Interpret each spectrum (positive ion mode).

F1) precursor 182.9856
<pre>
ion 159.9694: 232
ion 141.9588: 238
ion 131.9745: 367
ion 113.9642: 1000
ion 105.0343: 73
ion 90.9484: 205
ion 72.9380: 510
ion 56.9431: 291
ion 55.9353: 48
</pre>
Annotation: Likely inorganic or metal-containing ion. (p = 0.80). Elutes at 4.1 min.

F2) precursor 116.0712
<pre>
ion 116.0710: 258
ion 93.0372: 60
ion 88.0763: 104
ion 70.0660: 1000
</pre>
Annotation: Likely Proline, O=C(O)C1CCCN1 (C5H9NO2, [M+H]+). (p = 0.72). Elutes at 4.1 min.
Peak assignments: 116.0710: C5H10NO2+ (precursor); 88.0763: C4H10NO+ (loss of CO); 70.0660: C4H8N+ pyrrolinium (proline/pyrrolidine immonium)
Possible structures for C5H9NO2 [M+H]+ (probability): Proline, O=C(O)C1CCCN1, p=0.72; something else, p=0.28

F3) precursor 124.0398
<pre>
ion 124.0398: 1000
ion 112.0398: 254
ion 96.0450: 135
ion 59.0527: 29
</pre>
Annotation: Ion formula C6H6NO2+; adduct and structure open. A better scan would help confirm this. (p = 0.91). Elutes at 4.1 min.
Peak assignments: 124.0398: C6H6NO2+ (precursor); 96.0450: C5H6NO+ (loss of CO)
Possible structures for C6H5NO2 [M+H]+ (probability): 5-hydroxypyridine-2-carbaldehyde, O=Cc1ccc(O)cn1, p=0.08; 3-hydroxypyridine-2-carbaldehyde, O=Cc1ncccc1O, p=0.03; 4-oxo-1H-pyridine-2-carbaldehyde, O=Cc1cc(=O)cc[nH]1, p=0.03; [1,3]dioxolo[4,5-b]pyridine, c1cnc2c(c1)OCO2, p=0.03; something else, p=0.83

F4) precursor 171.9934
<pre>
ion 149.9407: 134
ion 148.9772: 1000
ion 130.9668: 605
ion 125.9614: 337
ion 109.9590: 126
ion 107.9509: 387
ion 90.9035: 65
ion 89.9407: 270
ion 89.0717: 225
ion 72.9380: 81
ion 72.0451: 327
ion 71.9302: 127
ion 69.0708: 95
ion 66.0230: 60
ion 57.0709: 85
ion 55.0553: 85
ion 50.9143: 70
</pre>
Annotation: Likely inorganic or metal-containing ion. (p = 0.80). Elutes at 4.1 min.

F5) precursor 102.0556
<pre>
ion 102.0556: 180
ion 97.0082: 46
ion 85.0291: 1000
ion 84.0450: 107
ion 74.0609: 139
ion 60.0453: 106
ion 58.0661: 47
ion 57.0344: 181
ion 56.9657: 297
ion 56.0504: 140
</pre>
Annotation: C4H8NO2+; most likely C4H7NO2 as [M+H]+. No structure assigned. (p = 0.74). Elutes at 4.1 min.
Peak assignments: 102.0556: C4H8NO2+ (precursor); 85.0291: C4H5O2+ (loss of NH3); 84.0450: C4H6NO+ (loss of H2O); 74.0609: C3H8NO+ (loss of CO); 60.0453: C2H6NO+ (loss of C2H2O); 58.0661: C3H8N+ (loss of CO2); 57.0344: C3H5O+ (loss of CH3NO); 56.0504: C3H6N+ (loss of CH2O2)
Possible structures for C4H7NO2 [M+H]+ (probability): Acetoacetamide, CC(=O)CC(N)=O, p=0.27; something else, p=0.73

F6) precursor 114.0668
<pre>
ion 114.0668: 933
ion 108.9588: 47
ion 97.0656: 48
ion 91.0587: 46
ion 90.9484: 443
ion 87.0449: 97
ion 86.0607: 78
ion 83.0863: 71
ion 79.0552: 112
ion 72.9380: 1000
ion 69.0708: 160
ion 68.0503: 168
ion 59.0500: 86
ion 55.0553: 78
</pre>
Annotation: Tentative composition C4H8N3O+. Elutes at 4.1 min.

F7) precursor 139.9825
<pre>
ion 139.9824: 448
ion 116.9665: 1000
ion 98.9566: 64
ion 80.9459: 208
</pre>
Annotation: Likely inorganic or metal-containing ion. (p = 0.80). Elutes at 4.1 min.

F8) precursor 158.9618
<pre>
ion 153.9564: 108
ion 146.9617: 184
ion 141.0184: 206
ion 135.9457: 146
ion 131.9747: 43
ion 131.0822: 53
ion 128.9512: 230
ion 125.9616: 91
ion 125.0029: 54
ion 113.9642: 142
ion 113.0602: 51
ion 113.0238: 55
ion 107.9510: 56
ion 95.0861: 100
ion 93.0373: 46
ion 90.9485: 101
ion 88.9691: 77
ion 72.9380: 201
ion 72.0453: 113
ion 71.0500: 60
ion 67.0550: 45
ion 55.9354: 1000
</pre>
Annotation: Reads as iron adduct ion (FeC3H5NO3+). (p = 0.97). Elutes at 4.1 min.

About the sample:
Sample origin: Mus musculus domesticus
Mass spectrometer: Q Exactive
Study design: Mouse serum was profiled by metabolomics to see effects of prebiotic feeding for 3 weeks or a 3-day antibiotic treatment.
Sample: material: serum
Dataset: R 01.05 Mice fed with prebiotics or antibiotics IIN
Tags: Mice serum, antibiotics, prebiotics
Accession: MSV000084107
